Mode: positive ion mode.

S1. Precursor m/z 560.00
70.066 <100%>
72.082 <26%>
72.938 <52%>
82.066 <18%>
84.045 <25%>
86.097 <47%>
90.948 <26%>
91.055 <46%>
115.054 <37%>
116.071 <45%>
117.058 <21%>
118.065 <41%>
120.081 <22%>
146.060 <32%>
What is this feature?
Reads as inorganic or metal-containing ion. This scan alone may not settle the call. Confidence 0.78. Elutes at 5.8 min.

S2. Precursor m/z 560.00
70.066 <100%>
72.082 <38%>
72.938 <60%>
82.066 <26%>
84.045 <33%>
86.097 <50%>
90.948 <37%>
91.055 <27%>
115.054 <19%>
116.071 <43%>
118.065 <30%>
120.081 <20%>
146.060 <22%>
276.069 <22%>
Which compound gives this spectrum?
Reads as inorganic or metal-containing ion. This scan alone may not settle the call. Confidence 0.78. Elutes at 5.8 min.

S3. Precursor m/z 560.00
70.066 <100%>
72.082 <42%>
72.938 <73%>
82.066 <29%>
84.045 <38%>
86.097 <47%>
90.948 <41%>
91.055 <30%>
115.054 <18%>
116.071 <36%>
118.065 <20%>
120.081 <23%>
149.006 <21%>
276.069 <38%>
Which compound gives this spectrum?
Reads as inorganic or metal-containing ion. This scan alone may not settle the call. Confidence 0.78. Elutes at 5.8 min.

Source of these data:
Acquired on: Q Exactive
Material: sewage sludge
Dataset: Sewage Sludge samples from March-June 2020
Keywords: sludge, wastewater, pharmaceuticals, COVID-19
Accession: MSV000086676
